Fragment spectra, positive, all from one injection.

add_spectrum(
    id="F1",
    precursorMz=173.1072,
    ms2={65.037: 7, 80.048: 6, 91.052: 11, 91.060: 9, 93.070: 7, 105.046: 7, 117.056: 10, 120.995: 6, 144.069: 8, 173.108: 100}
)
Mass differences fit C5H8 to 105.046. Fragment formulas: 105.046 C6H5N2+, 93.070 C7H9+. Tentative composition C11H13N2+. RT = 14.9 min

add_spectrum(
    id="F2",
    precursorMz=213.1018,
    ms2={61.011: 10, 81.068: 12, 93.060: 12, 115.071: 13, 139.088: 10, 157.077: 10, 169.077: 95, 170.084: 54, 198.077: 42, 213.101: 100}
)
Tentatively Harmine, COc1ccc2c(c1)[nH]c1c(C)nccc12 or a related isomer (C13H12N2O, [M+H]+). A better scan would help confirm this. Confidence 0.55. RT = 14.9 min.
Structure candidates for C13H12N2O [M+H]+, most likely first: Harmine, COc1ccc2c(c1)[nH]c1c(C)nccc12 0.26; 6-Methoxyharman, COc1ccc2[nH]c3c(C)nccc3c2c1 0.18; something else 0.56

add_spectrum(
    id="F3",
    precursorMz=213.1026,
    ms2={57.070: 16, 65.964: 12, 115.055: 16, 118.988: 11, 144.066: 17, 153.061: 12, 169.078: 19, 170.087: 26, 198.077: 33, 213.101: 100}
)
By mass alone: 115.055 C9H7+, 57.070 C4H9+. Formula: undetermined. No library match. RT = 15.2 min

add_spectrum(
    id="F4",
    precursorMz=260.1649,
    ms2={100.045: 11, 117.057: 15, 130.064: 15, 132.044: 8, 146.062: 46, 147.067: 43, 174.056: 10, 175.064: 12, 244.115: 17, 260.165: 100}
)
Ion formula C16H22NO2+; adduct and structure open. A better scan would help confirm this. RT = 14.6 min

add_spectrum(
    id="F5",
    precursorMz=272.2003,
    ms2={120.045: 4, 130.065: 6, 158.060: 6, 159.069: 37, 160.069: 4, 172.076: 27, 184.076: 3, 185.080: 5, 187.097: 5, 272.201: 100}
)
Fragments: 172.076 C11H10NO+, 158.060 C10H8NO+, 130.065 C9H8N+. [M+H]+ of C18H25NO, probably 2-Nonylquinolin-4(1h)-One, CCCCCCCCCc1cc(=O)c2ccccc2[nH]1. Class: Quinolines and derivatives. Confidence 0.72. RT = 15.0 min.
Structure candidates for C18H25NO [M+H]+, most likely first: 2-Nonylquinolin-4(1h)-One, CCCCCCCCCc1cc(=O)c2ccccc2[nH]1 0.72; something else 0.28

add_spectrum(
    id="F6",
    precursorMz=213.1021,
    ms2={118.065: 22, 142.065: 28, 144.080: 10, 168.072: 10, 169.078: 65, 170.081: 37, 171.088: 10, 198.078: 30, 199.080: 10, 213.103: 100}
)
Ion formula C13H13N2O+; adduct and structure open. A better scan would help confirm this. RT = 14.7 min

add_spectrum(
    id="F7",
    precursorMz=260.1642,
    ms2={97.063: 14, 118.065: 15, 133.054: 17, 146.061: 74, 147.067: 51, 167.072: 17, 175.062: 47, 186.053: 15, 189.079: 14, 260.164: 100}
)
Fragment formulas: 146.061 C9H8NO+, 118.065 C8H8N+. [M+H]+ of C16H21NO2; best candidate, uncertain: 2-heptyl-3-hydroxy-4(1H)-Quinolone, CCCCCCCc1nc2ccccc2c(O)c1O. Confidence 0.56. RT = 15.2 min.
Structure candidates for C16H21NO2 [M+H]+, most likely first: 2-heptyl-3-hydroxy-4(1H)-Quinolone, CCCCCCCc1nc2ccccc2c(O)c1O 0.56; something else 0.44

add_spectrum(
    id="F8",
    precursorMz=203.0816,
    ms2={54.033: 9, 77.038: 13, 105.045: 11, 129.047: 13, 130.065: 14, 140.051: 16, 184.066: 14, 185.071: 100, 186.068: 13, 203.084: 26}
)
Mass differences fit H2O to 185.071. Assigned ions: 185.071 C11H9N2O+, 130.065 C9H8N+, 105.045 C6H5N2+, 77.038 C6H5+. [M+H]+ of C11H10N2O2; best candidate, uncertain: Vasicinone, O=c1c2ccccc2nc2n1CCC2O. Class: Diazanaphthalenes. Confidence 0.61. RT = 14.8 min.
Structure candidates for C11H10N2O2 [M+H]+, most likely first: Vasicinone, O=c1c2ccccc2nc2n1CCC2O 0.61; something else 0.39

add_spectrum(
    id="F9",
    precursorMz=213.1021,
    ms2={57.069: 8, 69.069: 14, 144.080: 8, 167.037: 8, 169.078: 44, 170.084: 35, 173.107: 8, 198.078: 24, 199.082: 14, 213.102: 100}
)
Ion formula C13H13N2O+; adduct and structure open. RT = 14.7 min

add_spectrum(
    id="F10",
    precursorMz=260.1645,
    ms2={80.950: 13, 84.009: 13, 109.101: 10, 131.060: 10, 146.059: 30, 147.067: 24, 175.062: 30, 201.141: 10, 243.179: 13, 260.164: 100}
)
Ion formula C16H22NO2+; adduct and structure open. RT = 15.0 min

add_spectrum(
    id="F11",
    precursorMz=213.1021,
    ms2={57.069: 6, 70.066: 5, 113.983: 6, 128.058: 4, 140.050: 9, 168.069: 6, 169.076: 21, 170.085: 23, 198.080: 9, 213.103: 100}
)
Fragments: 169.076 C11H9N2+, 140.050 C10H6N+, 70.066 C4H8N+. Ion C13H13N2O+, likely [M+H]+ of C13H12N2O; structure open. Confidence 0.92. RT = 14.7 min.
Structure candidates for C13H12N2O [M+H]+, most likely first: Harmine, COc1ccc2c(c1)[nH]c1c(C)nccc12 0.43; 6-Methoxyharman, COc1ccc2[nH]c3c(C)nccc3c2c1 0.16; 7-methoxy-1-methyl-2H-pyrido[3,4-b]indole, COc1ccc2c3cc[nH]c(C)c-3nc2c1 0.14; something else 0.27

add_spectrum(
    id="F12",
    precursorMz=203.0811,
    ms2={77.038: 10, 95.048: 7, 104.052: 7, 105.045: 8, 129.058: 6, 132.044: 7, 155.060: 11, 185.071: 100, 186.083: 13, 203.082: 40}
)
Mass differences fit H2O to 185.071. Main product ions: 185.071 C11H9N2O+, 155.060 C10H7N2+, 132.044 C8H6NO+, 105.045 C6H5N2+, 77.038 C6H5+. [M+H]+ of C11H10N2O2; best candidate, uncertain: Vasicinone, O=c1c2ccccc2nc2n1CCC2O. Confidence 0.61. RT = 14.8 min.
Structure candidates for C11H10N2O2 [M+H]+, most likely first: Vasicinone, O=c1c2ccccc2nc2n1CCC2O 0.61; something else 0.39

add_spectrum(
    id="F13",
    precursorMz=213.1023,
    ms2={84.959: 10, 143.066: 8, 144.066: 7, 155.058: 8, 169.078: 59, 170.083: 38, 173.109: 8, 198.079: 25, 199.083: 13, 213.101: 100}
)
Ion formula C13H13N2O+; adduct and structure open. A better scan would help confirm this. RT = 15.0 min

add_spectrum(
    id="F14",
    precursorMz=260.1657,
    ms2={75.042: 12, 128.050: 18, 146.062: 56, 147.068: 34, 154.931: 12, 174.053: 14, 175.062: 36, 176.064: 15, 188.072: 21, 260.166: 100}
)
Ion C16H22NO2+, likely [M+H]+ of C16H21NO2; structure open. RT = 15.2 min

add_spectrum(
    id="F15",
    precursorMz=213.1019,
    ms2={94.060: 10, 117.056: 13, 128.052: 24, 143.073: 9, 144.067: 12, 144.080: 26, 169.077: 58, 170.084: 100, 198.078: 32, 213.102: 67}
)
Ion formula C13H13N2O+; adduct and structure open. A better scan would help confirm this. RT = 15.2 min

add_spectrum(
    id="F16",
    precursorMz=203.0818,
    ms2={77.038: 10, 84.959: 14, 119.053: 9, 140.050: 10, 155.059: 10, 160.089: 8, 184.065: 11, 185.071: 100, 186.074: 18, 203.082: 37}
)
Mass differences fit H2O to 185.071. Main product ions: 185.071 C11H9N2O+, 140.050 C10H6N+, 77.038 C6H5+. [M+H]+ of C11H10N2O2, probably Vasicinone, O=c1c2ccccc2nc2n1CCC2O. Confidence 0.84. RT = 15.0 min.
Structure candidates for C11H10N2O2 [M+H]+, most likely first: Vasicinone, O=c1c2ccccc2nc2n1CCC2O 0.84; something else 0.16

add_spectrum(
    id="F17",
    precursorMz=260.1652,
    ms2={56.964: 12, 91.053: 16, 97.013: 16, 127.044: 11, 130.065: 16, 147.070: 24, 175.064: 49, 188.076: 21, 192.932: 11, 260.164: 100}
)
[M+H]+ of C16H21NO2; best candidate, uncertain: 2-heptyl-3-hydroxy-4(1H)-Quinolone, CCCCCCCc1nc2ccccc2c(O)c1O. RT = 15.0 min

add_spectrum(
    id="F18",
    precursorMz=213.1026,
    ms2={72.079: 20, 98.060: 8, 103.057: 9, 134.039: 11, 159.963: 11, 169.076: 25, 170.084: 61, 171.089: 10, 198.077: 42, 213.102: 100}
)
Ion formula C13H13N2O+; adduct and structure open. A better scan would help confirm this. RT = 15.2 min

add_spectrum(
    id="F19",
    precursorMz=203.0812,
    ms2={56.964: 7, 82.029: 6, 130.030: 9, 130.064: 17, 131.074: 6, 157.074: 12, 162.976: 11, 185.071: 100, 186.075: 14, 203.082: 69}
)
Mass differences fit H2O to 185.071. Peaks explained: 185.071 C11H9N2O+, 130.064 C9H8N+. [M+H]+ of C11H10N2O2; best candidate, uncertain: Vasicinone, O=c1c2ccccc2nc2n1CCC2O. Class: Diazanaphthalenes. Confidence 0.61. RT = 15.3 min.
Structure candidates for C11H10N2O2 [M+H]+, most likely first: Vasicinone, O=c1c2ccccc2nc2n1CCC2O 0.61; something else 0.39

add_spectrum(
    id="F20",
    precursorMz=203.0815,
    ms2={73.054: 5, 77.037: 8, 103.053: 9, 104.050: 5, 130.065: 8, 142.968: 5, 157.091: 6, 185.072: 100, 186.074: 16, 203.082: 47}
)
Mass differences fit H2O to 185.072. [M+H]+ of C11H10N2O2, probably Vasicinone, O=c1c2ccccc2nc2n1CCC2O. Class: Diazanaphthalenes. A better scan would help confirm this. Confidence 0.81. RT = 14.8 min.
Structure candidates for C11H10N2O2 [M+H]+, most likely first: Vasicinone, O=c1c2ccccc2nc2n1CCC2O 0.81; something else 0.19

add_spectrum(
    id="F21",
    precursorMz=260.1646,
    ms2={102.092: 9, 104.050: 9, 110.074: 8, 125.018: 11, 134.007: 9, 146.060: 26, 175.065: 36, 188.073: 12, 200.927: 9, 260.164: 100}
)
Ion formula C16H22NO2+; adduct and structure open. RT = 14.8 min

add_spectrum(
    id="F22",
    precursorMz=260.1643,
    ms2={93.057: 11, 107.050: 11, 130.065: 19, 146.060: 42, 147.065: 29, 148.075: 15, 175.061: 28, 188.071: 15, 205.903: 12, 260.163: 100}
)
By mass alone: 130.065 C9H8N+, 107.050 C7H7O+. Formula: undetermined. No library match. RT = 15.2 min

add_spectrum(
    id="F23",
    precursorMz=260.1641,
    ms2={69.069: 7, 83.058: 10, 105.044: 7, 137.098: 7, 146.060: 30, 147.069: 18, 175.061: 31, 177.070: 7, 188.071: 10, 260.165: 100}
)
Peaks explained: 188.071 C11H10NO2+, 146.060 C9H8NO+. Ion formula C16H22NO2+; adduct and structure open. RT = 15.3 min

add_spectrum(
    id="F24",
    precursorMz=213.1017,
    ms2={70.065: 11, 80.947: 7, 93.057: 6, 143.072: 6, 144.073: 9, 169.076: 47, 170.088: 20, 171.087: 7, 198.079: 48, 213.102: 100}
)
Ion C13H13N2O+, likely [M+H]+ of C13H12N2O; structure open. A better scan would help confirm this. Confidence 0.89. RT = 14.9 min.
Structure candidates for C13H12N2O [M+H]+, most likely first: Harmine, COc1ccc2c(c1)[nH]c1c(C)nccc12 0.23; 6-Methoxyharman, COc1ccc2[nH]c3c(C)nccc3c2c1 0.10; 7-methoxy-1-methyl-2H-pyrido[3,4-b]indole, COc1ccc2c3cc[nH]c(C)c-3nc2c1 0.08; something else 0.59

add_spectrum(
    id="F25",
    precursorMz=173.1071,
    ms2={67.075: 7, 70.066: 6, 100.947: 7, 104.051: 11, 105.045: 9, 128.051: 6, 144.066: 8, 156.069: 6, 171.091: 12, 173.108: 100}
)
Mass differences fit C5H8 to 105.045. Ion formula C11H13N2+; adduct and structure open. RT = 14.9 min

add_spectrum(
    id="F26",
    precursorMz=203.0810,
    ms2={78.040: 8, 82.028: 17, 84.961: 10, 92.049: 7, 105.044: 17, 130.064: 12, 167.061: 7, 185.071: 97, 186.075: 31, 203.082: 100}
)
Mass differences fit H2O to 185.071. Fragments: 185.071 C11H9N2O+, 82.028 C4H4NO+. [M+H]+ of C11H10N2O2; best candidate, uncertain: Vasicinone, O=c1c2ccccc2nc2n1CCC2O. Class: Diazanaphthalenes. Confidence 0.63. RT = 15.0 min.
Structure candidates for C11H10N2O2 [M+H]+, most likely first: Vasicinone, O=c1c2ccccc2nc2n1CCC2O 0.63; something else 0.37

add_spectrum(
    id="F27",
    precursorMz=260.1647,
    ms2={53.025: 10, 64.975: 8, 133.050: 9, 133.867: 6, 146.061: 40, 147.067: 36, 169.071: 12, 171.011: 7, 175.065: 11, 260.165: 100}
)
Ion formula C16H22NO2+; adduct and structure open. A better scan would help confirm this. RT = 15.2 min

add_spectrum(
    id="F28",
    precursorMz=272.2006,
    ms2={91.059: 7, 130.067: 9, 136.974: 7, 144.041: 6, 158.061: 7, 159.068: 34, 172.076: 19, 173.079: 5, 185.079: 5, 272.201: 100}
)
Ion C18H26NO+, likely [M+H]+ of C18H25NO; structure open. A better scan would help confirm this. Confidence 0.87. RT = 15.0 min.
Structure candidates for C18H25NO [M+H]+, most likely first: 2-Nonylquinolin-4(1h)-One, CCCCCCCCCc1cc(=O)c2ccccc2[nH]1 0.30; 3-methyl-2-octyl-1H-quinolin-4-one, CCCCCCCCc1[nH]c2ccccc2c(=O)c1C 0.03; something else 0.67

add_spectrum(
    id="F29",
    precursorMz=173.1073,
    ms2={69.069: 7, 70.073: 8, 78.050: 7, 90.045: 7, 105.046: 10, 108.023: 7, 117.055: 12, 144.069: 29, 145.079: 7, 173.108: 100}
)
Mass differences fit C5H8 to 105.046. Ion formula C11H13N2+; adduct and structure open. RT = 15.1 min

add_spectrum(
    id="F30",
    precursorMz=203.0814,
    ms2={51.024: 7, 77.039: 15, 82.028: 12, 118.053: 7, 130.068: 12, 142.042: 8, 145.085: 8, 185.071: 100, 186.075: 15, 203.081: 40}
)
Mass differences fit H2O to 185.071. [M+H]+ of C11H10N2O2; best candidate, uncertain: Vasicinone, O=c1c2ccccc2nc2n1CCC2O. A better scan would help confirm this. Confidence 0.54. RT = 15.1 min.
Structure candidates for C11H10N2O2 [M+H]+, most likely first: Vasicinone, O=c1c2ccccc2nc2n1CCC2O 0.54; something else 0.46

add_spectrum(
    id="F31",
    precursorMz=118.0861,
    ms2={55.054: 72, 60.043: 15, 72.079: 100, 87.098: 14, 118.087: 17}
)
Ion formula C5H12NO2+; adduct and structure open. RT = 15.2 min

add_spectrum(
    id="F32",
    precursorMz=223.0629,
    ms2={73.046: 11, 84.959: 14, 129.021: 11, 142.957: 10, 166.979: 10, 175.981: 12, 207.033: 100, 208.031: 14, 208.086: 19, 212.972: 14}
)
Tentative composition C9H19S3+. A better scan would help confirm this. Much of the strong signal is not assigned to this ion. RT = 14.8 min

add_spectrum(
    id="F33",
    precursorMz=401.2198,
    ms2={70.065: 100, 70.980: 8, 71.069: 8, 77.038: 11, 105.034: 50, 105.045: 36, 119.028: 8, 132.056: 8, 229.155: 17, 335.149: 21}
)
By mass alone: 105.045 C6H5N2+, 77.038 C6H5+, 70.065 C4H8N+. Formula: undetermined. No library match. RT = 14.7 min

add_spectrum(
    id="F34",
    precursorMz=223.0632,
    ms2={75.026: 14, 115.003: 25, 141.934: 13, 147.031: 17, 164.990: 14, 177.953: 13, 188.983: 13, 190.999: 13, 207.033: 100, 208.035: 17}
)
Tentative composition C9H19S3+. A better scan would help confirm this. Much of the strong signal is not assigned to this ion. RT = 14.8 min

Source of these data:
Organism: Pseudomonas aeruginosa
MS platform: timsTOF Pro
Strain: isolate F1764
Time: grown to OD600 about 2
Extract: methanol
Material: bacterial cell pellet
Medium: LB medium
Method: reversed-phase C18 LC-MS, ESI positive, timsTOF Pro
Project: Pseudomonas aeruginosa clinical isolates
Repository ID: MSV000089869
